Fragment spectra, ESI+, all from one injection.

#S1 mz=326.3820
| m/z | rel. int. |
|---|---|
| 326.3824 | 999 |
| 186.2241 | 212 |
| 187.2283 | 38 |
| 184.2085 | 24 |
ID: [M]+ of C22H48N; a weak lead is Didecyl-dimethylammonium, CCCCCCCCCC[N+](C)(C)CCCCCCCCCC or something close to it. Class: Organonitrogen compounds. A better scan would help confirm this. Retention time: 8.0 min.
Assigned peaks: 186.2241 = C12H28N+; 326.3824 = C22H48N+ precursor
Structure candidates for C22H48N [M]+, most likely first: Didecyl-dimethylammonium, CCCCCCCCCC[N+](C)(C)CCCCCCCCCC (65%); something else (35%)

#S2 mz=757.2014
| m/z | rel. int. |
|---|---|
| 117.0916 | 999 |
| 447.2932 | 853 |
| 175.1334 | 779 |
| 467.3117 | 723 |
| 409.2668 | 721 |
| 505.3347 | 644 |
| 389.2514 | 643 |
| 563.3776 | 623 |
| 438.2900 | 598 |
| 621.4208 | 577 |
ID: Formula: undetermined. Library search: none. Retention time: 10.9 min.

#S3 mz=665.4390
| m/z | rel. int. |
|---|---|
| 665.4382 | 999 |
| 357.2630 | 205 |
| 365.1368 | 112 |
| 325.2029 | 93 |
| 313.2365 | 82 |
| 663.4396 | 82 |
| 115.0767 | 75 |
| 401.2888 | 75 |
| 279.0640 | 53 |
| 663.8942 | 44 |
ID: Formula: undetermined. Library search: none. Retention time: 8.9 min.

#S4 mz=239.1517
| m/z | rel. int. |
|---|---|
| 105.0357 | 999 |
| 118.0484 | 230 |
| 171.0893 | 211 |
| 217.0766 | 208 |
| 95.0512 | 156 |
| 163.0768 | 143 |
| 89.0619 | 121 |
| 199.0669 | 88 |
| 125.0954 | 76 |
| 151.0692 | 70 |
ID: Neutral losses: C5H8 to 171.0893. Formula: undetermined. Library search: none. Retention time: 1.0 min.

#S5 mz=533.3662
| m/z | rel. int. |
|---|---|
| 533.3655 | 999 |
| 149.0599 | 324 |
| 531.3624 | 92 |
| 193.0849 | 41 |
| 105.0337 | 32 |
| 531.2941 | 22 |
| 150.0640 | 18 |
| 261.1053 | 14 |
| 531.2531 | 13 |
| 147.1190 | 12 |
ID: Best ion formula, uncertain: C26H54NaO9+. This ion alone may not settle the call. Retention time: 6.5 min.
Assigned peaks: 105.0337 = C7H5O+; 149.0599 = C9H9O2+

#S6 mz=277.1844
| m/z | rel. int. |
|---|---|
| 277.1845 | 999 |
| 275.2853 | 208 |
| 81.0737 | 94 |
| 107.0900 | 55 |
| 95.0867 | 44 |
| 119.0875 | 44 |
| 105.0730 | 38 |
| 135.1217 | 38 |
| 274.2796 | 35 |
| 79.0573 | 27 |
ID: Formula: undetermined. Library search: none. Retention time: 5.4 min.

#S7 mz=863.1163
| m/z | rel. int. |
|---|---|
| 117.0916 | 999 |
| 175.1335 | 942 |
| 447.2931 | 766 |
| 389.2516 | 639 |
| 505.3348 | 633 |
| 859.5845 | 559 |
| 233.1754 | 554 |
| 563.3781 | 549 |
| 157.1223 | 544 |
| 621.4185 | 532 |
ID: Formula: undetermined. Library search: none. Retention time: 10.3 min.

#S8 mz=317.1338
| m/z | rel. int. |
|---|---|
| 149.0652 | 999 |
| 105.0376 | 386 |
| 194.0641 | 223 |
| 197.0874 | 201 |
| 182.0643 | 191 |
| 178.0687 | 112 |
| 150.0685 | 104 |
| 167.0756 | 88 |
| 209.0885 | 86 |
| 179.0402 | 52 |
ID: Ranked ion formulas (unconfirmed): C17H21N2O2S+ (100% of fragment height). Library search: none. Retention time: 2.5 min.

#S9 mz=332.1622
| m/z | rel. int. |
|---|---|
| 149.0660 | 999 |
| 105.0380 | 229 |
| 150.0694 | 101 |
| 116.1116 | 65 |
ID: Best ion formula, uncertain: C16H27ClNO4+. A better scan would help confirm this. Some main peaks are unassigned, so the spectrum may be mixed. Retention time: 2.9 min.

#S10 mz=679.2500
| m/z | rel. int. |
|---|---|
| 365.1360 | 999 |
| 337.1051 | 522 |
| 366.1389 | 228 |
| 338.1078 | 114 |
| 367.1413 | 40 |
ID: Ranked ion formulas (unconfirmed): C29H43O18+ (100% of fragment height). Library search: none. Retention time: 10.7 min.

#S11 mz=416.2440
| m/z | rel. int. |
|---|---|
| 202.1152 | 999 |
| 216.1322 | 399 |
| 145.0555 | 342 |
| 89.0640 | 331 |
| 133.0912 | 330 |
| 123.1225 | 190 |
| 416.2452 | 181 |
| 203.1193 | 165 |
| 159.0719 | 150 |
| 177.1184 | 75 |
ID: Best ion formula, uncertain: C24H34NO5+. This spectrum alone may not be enough to confirm it. Some main peaks are unassigned, so the spectrum may be mixed. Retention time: 3.0 min.

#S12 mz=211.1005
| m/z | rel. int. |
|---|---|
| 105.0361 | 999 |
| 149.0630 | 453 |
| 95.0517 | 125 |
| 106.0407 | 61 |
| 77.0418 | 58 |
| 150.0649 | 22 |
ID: Ranked ion formulas (unconfirmed): C8H19O4S+ (81% of fragment height). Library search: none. Retention time: 1.7 min.

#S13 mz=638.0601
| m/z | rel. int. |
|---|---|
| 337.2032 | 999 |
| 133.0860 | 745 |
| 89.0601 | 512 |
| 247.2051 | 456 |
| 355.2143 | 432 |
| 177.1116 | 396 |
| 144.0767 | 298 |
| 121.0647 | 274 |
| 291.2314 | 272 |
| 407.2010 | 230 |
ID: Small ions: 89.0601 C4H9O2+. Possible markers: 89.0601 (polyethylene glycol unit). Formula: undetermined. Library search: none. Retention time: 6.9 min.

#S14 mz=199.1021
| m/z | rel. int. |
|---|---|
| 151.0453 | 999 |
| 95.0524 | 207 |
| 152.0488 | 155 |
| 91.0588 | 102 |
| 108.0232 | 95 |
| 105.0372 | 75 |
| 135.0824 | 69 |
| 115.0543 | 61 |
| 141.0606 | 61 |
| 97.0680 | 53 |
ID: Probably not a sample metabolite as such: calcium adduct ion, CaC9H19O2+. Retention time: 2.2 min.

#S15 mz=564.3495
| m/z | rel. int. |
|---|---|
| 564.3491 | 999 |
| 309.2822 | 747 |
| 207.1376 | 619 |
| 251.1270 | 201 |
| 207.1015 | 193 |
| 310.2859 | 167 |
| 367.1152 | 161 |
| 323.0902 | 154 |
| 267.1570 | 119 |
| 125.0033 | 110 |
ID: Formula: undetermined. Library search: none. Retention time: 8.6 min.

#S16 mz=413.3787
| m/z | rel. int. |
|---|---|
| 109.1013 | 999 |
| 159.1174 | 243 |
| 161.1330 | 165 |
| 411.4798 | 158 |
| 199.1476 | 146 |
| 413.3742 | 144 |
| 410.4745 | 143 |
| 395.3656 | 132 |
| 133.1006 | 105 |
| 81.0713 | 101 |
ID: The ion is C29H49O+. A better scan would help confirm this. Retention time: 9.3 min.
Assigned peaks: 81.0713 = C6H9+; 109.1013 = C8H13+; 133.1006 = C10H13+; 159.1174 = C12H15+; 161.1330 = C12H17+; 199.1476 = C15H19+; 395.3656 = C29H47+ loss of H2O; 413.3742 = C29H49O+ precursor

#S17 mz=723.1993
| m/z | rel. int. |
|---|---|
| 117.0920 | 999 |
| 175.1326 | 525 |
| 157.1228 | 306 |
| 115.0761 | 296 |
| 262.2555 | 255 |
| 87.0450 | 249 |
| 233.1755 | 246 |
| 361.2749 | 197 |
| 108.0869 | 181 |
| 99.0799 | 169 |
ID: Small ions: 87.0450 C4H7O2+. Formula: undetermined. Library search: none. Retention time: 10.2 min.

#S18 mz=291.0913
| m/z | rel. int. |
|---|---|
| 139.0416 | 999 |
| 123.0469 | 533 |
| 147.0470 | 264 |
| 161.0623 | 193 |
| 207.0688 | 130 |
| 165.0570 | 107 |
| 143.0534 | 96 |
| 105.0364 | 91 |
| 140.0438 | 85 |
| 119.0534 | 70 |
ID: Ranked ion formulas (unconfirmed): C13H15N4O2S+ (96% of fragment height). Top candidate: [M+H]+ of C13H14N4O2S. If C13H15N4O2S+: main product ions: 147.0470 C6H11O2S+, 143.0534 C7H11OS+, 119.0534 C5H11OS+, 105.0364 C4H9OS+. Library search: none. Retention time: 1.6 min.

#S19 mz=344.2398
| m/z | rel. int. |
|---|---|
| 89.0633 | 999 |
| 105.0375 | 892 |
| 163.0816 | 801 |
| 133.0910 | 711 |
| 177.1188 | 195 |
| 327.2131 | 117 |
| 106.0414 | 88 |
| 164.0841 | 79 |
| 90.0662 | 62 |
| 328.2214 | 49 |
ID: Best ion formula, uncertain: C18H34NO5+. This spectrum alone may not be enough to confirm it. Some main peaks are unassigned, so the spectrum may be mixed. Retention time: 2.6 min.

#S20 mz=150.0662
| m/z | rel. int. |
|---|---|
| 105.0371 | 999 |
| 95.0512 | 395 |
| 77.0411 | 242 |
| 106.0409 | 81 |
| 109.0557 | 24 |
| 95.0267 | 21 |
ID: C7H8N3O+; most likely C7H7N3O as [M+H]+. No structure assigned. Some main peaks are unassigned, so the spectrum may be mixed. Retention time: 1.6 min.

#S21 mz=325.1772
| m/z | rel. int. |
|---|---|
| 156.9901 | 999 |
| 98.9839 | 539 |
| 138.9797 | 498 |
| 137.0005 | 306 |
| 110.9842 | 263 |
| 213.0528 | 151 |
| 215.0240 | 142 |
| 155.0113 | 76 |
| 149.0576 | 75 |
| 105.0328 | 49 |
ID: C14H30O6P+; most likely C14H29O6P as [M+H]+. No structure assigned. A better scan would help confirm this. Retention time: 6.6 min.
Assigned peaks: 98.9839 = H4O4P+; 105.0328 = C7H5O+; 110.9842 = CH4O4P+; 137.0005 = C3H6O4P+; 138.9797 = C2H4O5P+; 156.9901 = C2H6O6P+; 213.0528 = C6H14O6P+

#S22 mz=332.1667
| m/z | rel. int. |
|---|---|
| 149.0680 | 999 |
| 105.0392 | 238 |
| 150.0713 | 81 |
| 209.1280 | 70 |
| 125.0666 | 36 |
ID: Best ion formula, uncertain: C16H27ClNO4+. A better scan would help confirm this. Retention time: 4.3 min.

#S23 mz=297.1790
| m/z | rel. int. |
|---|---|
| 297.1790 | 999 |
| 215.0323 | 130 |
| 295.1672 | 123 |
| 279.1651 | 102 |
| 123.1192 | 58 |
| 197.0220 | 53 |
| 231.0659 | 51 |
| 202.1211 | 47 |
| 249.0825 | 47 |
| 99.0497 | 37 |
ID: Best ion formula, uncertain: C15H25N2O4+. A better scan would help confirm this. Retention time: 3.1 min.

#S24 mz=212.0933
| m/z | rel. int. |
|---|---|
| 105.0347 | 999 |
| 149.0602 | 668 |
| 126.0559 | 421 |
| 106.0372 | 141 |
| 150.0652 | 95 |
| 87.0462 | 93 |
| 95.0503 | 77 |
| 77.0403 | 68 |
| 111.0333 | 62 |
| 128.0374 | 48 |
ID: The ion is C10H14NO4+. A better scan would help confirm this. Retention time: 0.4 min.
Assigned peaks: 77.0403 = C6H5+; 95.0503 = C6H7O+; 105.0347 = C7H5O+; 126.0559 = C6H8NO2+ loss of C4H6O2; 149.0602 = C9H9O2+ loss of CH5NO2

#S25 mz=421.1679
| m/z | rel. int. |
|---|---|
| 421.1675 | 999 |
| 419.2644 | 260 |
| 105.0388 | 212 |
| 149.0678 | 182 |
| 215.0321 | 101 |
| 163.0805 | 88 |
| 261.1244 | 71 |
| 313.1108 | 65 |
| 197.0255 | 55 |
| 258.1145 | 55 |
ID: Best ion formula, uncertain: C23H26NaO6+. This ion alone may not settle the call. Retention time: 4.5 min.

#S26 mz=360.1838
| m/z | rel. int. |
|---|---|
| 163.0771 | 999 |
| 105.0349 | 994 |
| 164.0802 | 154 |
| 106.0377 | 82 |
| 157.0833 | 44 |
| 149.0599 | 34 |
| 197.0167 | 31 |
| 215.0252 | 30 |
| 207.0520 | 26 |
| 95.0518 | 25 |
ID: Tentatively Di(propylene glycol) dibenzoate, CC(COCC(C)OC(=O)c1ccccc1)OC(=O)c1ccccc1 (C20H22O5, [M+NH4]+). Class: Benzene and substituted derivatives. Retention time: 0.7 min.
Assigned peaks: 105.0349 = C7H5O+; 163.0771 = C10H11O2+
Structure candidates for C20H22O5 [M+NH4]+, most likely first: Di(propylene glycol) dibenzoate, CC(COCC(C)OC(=O)c1ccccc1)OC(=O)c1ccccc1 (62%); 2-(2-benzoyloxypropoxy)propyl benzoate, CC(COC(=O)c1ccccc1)OCC(C)OC(=O)c1ccccc1 (14%); 2-(1-benzoyloxypropan-2-yloxy)propyl benzoate, CC(COC(=O)c1ccccc1)OC(C)COC(=O)c1ccccc1 (6%); 3-(3-benzoyloxypropoxy)propyl benzoate, O=C(OCCCOCCCOC(=O)c1ccccc1)c1ccccc1 (4%); something else (14%)

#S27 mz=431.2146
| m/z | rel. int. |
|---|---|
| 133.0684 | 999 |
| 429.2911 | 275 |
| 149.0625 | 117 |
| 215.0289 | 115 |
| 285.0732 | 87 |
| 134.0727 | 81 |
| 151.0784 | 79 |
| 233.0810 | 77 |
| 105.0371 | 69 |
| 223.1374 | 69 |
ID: Formula: undetermined. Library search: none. Retention time: 5.6 min.

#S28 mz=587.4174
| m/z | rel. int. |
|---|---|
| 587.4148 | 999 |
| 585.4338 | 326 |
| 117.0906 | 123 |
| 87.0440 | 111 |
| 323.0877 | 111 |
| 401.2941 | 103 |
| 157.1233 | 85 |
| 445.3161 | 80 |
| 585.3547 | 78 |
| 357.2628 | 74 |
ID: Small ions: 87.0440 C4H7O2+. Formula: undetermined. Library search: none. Retention time: 8.4 min.

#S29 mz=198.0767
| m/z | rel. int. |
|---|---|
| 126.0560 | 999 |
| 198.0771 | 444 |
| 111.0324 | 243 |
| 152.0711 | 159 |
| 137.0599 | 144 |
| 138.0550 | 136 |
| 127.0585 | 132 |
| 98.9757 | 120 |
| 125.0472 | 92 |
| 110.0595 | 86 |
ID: Best ion formula, uncertain: C9H12NO4+. Retention time: 0.4 min.
Assigned peaks: 110.0595 = C6H8NO+ loss of C3H4O3; 126.0560 = C6H8NO2+ loss of C3H4O2; 137.0599 = C8H9O2+ loss of CH3NO2; 138.0550 = C7H8NO2+ loss of C2H4O2; 152.0711 = C8H10NO2+ loss of CH2O2; 198.0771 = C9H12NO4+ precursor

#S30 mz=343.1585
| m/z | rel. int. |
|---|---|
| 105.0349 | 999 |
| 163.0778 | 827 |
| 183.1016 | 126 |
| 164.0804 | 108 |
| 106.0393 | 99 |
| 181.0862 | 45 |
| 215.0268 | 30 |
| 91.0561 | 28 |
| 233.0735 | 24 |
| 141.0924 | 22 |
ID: [M+H]+ of C20H22O5; a weak lead is Di(propylene glycol) dibenzoate, CC(COCC(C)OC(=O)c1ccccc1)OC(=O)c1ccccc1 or something close to it. A better scan would help confirm this. Retention time: 1.2 min.
Assigned peaks: 105.0349 = C7H5O+; 181.0862 = C10H13O3+; 183.1016 = C10H15O3+
Structure candidates for C20H22O5 [M+H]+, most likely first: Di(propylene glycol) dibenzoate, CC(COCC(C)OC(=O)c1ccccc1)OC(=O)c1ccccc1 (44%); 3-(3-benzoyloxypropoxy)propyl benzoate, O=C(OCCCOCCCOC(=O)c1ccccc1)c1ccccc1 (20%); 2-(2-benzoyloxypropoxy)propyl benzoate, CC(COC(=O)c1ccccc1)OCC(C)OC(=O)c1ccccc1 (12%); 3-(2-benzoyloxypropoxy)propyl benzoate, CC(COCCCOC(=O)c1ccccc1)OC(=O)c1ccccc1 (9%); something else (15%)

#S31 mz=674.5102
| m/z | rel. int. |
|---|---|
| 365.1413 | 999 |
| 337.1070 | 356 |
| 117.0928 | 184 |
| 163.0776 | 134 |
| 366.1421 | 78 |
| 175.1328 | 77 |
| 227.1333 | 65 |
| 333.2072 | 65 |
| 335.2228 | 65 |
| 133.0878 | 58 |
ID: Best ion formula, uncertain: C33H72NO12+. This spectrum alone may not be enough to confirm it. Retention time: 6.0 min.

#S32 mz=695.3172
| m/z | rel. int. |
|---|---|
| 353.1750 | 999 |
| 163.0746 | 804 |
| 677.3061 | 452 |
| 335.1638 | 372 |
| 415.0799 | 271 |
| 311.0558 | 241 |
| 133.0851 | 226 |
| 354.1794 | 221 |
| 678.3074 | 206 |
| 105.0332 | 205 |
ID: Neutral losses: H2O to 677.3061. Ranked ion formulas (unconfirmed): C37H47N2O11+ (92% of fragment height). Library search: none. Retention time: 6.9 min.

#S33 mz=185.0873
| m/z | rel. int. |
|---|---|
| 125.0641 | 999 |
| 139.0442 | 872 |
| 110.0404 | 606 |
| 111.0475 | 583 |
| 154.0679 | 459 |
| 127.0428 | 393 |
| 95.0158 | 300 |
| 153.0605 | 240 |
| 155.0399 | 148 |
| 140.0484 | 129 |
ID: Neutral losses: CH4O to 153.0605, C2H6O to 139.0442. Formula: undetermined. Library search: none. Retention time: 2.5 min.

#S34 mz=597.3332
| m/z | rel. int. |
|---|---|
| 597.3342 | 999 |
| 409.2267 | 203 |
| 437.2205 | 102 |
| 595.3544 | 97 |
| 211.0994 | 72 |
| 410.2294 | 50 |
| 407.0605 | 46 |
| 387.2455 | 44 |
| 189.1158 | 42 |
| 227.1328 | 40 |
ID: Formula: undetermined. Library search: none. Retention time: 5.7 min.

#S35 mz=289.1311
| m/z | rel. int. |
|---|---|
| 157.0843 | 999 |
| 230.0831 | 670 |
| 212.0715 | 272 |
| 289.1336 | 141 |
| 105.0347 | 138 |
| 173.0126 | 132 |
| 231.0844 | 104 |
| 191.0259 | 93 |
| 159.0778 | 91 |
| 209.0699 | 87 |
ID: Best ion formula, uncertain: C14H17N4O3+. Retention time: 0.7 min.
Assigned peaks: 105.0347 = C7H5O+; 159.0778 = C6H11N2O3+; 209.0699 = C13H9N2O+ loss of CH8N2O2; 212.0715 = C13H10NO2+ loss of CH7N3O; 230.0831 = C13H12NO3+ loss of CH5N3

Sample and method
Organism: Homo sapiens
Instrument: maXis
Preparation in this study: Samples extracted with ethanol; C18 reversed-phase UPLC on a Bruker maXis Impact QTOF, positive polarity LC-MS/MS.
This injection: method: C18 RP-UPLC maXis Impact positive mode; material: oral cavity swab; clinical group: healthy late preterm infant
